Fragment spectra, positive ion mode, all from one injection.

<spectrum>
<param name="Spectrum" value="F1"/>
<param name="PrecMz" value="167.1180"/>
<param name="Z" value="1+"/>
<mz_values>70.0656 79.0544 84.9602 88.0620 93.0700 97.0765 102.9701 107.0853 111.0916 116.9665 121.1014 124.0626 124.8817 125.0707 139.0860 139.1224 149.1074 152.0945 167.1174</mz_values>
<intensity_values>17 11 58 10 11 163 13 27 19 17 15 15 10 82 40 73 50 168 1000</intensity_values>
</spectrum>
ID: Likely formula C9H14N2O ([M+H]+, ion C9H15N2O+). Confidence 0.86. RT 166 s.
Annotated peaks: m/z 167.1174 C9H15N2O+ (precursor); m/z 152.0945 C8H12N2O+•; m/z 149.1074 C9H13N2+ (H2O lost); m/z 139.1224 C8H15N2+ (CO lost); m/z 139.0860 C7H11N2O+ (C2H4 lost); m/z 125.0707 C6H9N2O+ (C3H6 lost); m/z 111.0916 C6H11N2+ (C3H4O lost); m/z 107.0853 C8H11+ (CH4N2O lost); m/z 97.0765 C5H9N2+ (C4H6O lost); m/z 93.0700 C7H9+ (C2H6N2O lost); m/z 79.0544 C6H7+ (C3H8N2O lost); m/z 70.0656 C4H8N+ (C5H7NO lost)
Chance of each structure for C9H14N2O [M+H]+: 6-ethyl-3-propan-2-yl-1H-pyrazin-2-one, CCc1cnc(C(C)C)c(=O)[nH]1, p=0.31; 5,6-dimethyl-3-propan-2-yl-1H-pyrazin-2-one, Cc1nc(C(C)C)c(=O)[nH]c1C, p=0.07; none of these, p=0.62

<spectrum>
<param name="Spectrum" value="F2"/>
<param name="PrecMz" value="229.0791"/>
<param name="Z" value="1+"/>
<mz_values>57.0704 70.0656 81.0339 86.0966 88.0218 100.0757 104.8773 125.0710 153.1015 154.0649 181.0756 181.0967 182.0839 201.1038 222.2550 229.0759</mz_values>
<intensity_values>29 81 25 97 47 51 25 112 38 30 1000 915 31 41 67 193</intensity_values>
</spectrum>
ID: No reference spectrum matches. No formula scored well. Precursor loses CH4S to 181.0756. Fragments with one fitting formula: 100.0757 C5H10NO+, 70.0656 C4H8N+. RT 166 s.

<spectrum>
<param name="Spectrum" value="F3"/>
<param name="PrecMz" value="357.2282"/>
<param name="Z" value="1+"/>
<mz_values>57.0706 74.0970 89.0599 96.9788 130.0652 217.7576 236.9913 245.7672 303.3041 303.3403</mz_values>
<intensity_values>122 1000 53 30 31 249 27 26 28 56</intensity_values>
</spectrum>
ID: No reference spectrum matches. Tentative formulas, best first: C20H29N4O2+ 0.25. Fragments with one fitting formula: 89.0599 C4H9O2+, 74.0970 C4H12N+. RT 167 s.

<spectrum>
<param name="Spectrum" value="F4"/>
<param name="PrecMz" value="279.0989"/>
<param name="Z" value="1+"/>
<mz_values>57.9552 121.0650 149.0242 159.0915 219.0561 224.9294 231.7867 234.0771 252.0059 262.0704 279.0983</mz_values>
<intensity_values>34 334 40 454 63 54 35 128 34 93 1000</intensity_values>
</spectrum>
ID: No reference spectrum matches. Tentative formulas, best first: C14H11N6O+ 0.84. The first would be C14H10N6O as [M+H]+. Precursor loses CH3NO to 234.0771. Fragments with one fitting formula: 159.0915 C10H11N2+, 121.0650 C8H9O+. Often a marker: 159.0915 (tryptophan immonium); isomers are possible. RT 168 s.

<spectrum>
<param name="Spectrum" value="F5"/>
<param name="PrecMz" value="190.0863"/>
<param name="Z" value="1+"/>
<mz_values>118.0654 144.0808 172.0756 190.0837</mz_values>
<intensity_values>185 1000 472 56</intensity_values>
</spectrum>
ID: Tentatively 2-hydroxy-1-(1H-indol-3-yl)propan-1-one, CC(O)C(=O)c1c[nH]c2ccccc12 (C11H11NO2, [M+H]+). Confidence 0.51. RT 169 s.
Annotated peaks: m/z 172.0756 C11H10NO+ (H2O lost); m/z 144.0808 C10H10N+ (CH2O2 lost); m/z 118.0654 C8H8N+ (C3H4O2 lost)
Chance of each structure for C11H11NO2 [M+H]+: 2-hydroxy-1-(1H-indol-3-yl)propan-1-one, CC(O)C(=O)c1c[nH]c2ccccc12, p=0.51; none of these, p=0.49

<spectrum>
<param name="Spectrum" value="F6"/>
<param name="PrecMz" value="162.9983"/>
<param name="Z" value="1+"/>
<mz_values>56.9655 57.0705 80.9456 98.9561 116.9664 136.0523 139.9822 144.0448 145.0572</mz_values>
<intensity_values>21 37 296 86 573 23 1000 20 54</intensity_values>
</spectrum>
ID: Reads as inorganic or metal-containing ion. Confidence 0.80. RT 170 s.

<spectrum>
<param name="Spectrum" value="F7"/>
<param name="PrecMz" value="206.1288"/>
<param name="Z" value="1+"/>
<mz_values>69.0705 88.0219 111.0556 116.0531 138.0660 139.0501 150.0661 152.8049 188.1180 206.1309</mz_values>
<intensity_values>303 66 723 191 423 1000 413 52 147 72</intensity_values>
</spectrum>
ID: Likely formula C11H15N3O ([M+H]+, ion C11H16N3O+). Confidence 0.83. RT 175 s.
Annotated peaks: m/z 206.1309 C11H16N3O+ (precursor); m/z 188.1180 C11H14N3+ (H2O lost); m/z 150.0661 C7H8N3O+ (C4H8 lost); m/z 138.0660 C6H8N3O+ (C5H8 lost); m/z 111.0556 C5H7N2O+ (C6H9N lost); m/z 69.0705 C5H9+
Chance of each structure for C11H15N3O [M+H]+: 5-methyl-N-[(E)-pent-3-enyl]pyrazine-2-carboxamide, CC=CCCNC(=O)c1cnc(C)cn1, p=0.24; N-(1-cyclopropylethyl)-5-methylpyrazine-2-carboxamide, Cc1cnc(C(=O)NC(C)C2CC2)cn1, p=0.04; none of these, p=0.72

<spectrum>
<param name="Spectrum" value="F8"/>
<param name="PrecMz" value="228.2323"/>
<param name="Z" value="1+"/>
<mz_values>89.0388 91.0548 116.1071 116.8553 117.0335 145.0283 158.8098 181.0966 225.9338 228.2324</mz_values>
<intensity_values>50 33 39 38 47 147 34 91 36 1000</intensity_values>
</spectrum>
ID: Ion formula C14H30NO+; adduct and structure open. A better scan would help confirm this. RT 176 s.

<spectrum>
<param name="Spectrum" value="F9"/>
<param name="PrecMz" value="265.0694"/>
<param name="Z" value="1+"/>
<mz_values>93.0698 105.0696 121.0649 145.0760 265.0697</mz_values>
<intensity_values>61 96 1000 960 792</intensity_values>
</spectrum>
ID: Likely lumichrome, Cc1cc2nc3[nH]c(=O)[nH]c(=O)c3nc2cc1C (C12H10N4O2, [M+Na]+). Class: Pteridines and derivatives. Another ion of the same compound would help confirm this. Confidence 0.88. RT 176 s.
Annotated peaks: m/z 265.0697 C12H10N4NaO2+ (precursor); m/z 145.0760 C9H9N2+; m/z 121.0649 C8H9O+; m/z 105.0696 C8H9+

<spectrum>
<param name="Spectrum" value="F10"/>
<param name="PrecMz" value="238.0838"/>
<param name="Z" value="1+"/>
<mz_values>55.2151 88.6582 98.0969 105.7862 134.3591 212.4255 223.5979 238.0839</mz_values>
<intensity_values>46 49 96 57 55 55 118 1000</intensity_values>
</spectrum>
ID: Ion formula C13H13NNaO2+; adduct and structure open. Another ion of the same compound would help confirm this. RT 181 s.

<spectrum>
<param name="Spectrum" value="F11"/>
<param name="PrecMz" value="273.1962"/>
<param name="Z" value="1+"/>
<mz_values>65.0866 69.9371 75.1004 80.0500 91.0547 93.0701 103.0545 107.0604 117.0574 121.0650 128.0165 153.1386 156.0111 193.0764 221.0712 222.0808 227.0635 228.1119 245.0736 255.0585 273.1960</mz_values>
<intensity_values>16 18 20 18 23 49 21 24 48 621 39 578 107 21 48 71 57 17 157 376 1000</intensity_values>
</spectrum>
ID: Ion formula probably C17H25N2O+. Confidence 0.81. RT 181 s.
Annotated peaks: m/z 273.1960 C17H25N2O+ (precursor); m/z 153.1386 C9H17N2+; m/z 121.0650 C8H9O+; m/z 93.0701 C7H9+

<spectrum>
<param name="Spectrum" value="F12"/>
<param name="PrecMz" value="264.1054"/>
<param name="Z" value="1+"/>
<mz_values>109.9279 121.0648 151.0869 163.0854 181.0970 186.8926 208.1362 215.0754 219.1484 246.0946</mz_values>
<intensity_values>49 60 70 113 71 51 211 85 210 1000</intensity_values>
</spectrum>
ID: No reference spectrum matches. Tentative formulas, best first: C14H18NO2S+ 0.59. The first would be C14H17NO2S as [M+H]+. If C14H18NO2S+: fragments: 246.0946 C14H16NOS+, 121.0648 C8H9O+. Precursor loses H2O to 246.0946. RT 183 s.

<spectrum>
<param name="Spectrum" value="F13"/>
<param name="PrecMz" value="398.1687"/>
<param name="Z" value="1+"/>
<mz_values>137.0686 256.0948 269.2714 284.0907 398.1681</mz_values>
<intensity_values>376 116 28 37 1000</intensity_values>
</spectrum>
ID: Ion formula probably C19H25N3NaO5+. Confidence 0.83. RT 184 s.
Annotated peaks: m/z 398.1681 C19H25N3NaO5+ (precursor); m/z 256.0948 C13H15NNaO3+; m/z 137.0686 C5H10N2NaO+

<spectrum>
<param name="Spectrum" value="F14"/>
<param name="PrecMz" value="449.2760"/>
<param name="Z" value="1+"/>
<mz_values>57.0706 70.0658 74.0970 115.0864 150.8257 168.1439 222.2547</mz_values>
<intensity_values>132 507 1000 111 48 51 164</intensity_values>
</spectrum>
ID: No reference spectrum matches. No formula scored well. Fragments with one fitting formula: 115.0864 C5H11N2O+, 74.0970 C4H12N+. RT 186 s.

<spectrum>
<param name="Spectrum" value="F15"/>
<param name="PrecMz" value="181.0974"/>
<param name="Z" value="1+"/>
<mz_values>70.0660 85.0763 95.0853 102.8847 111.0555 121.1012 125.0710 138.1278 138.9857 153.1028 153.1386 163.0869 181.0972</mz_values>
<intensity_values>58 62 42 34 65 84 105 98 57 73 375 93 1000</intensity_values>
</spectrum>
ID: Ion formula probably C9H13N2O2+. RT 186 s.

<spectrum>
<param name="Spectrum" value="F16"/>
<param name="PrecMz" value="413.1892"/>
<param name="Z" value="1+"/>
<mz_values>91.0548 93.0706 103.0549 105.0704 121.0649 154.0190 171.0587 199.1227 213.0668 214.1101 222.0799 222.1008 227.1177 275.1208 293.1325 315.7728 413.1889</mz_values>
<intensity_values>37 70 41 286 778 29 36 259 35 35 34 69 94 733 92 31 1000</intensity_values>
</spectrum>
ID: Ion formula probably C23H29N2O3S+. Confidence 0.79. RT 187 s.
Annotated peaks: m/z 413.1889 C23H29N2O3S+ (precursor); m/z 293.1325 C15H21N2O2S+; m/z 275.1208 C15H19N2OS+; m/z 227.1177 C14H15N2O+; m/z 213.0668 C12H9N2O2+; m/z 199.1227 C13H15N2+; m/z 171.0587 C7H11N2OS+; m/z 121.0649 C8H9O+; m/z 105.0704 C8H9+; m/z 103.0549 C8H7+; m/z 93.0706 C7H9+; m/z 91.0548 C7H7+

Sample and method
Organism or sample type: Escherichia coli
Acquired on: Q Exactive HF
Preparation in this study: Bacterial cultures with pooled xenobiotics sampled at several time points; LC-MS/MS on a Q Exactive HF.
Time: time point 8
Method: Q Exactive HF
Treatment: control (no xenobiotics)
Title: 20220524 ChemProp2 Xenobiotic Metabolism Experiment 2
